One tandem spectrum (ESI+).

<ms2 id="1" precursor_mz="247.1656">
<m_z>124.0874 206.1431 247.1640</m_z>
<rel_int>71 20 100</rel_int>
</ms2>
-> The ion is C12H19N6+. This scan alone may not settle the call. Confidence 0.97. RT 8.0 min.
Fragment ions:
124.0874 C6H10N3+
247.1640 C12H19N6+ precursor

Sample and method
Source: Homo sapiens
Instrument: maXis
Preparation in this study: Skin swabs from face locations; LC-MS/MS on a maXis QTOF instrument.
This injection: time: day 14, 24 hours after use; treatment: Colgate facial cleanser; material: facial skin swab
Title: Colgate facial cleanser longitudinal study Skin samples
Keywords: Facial cleanser, skin, temporal
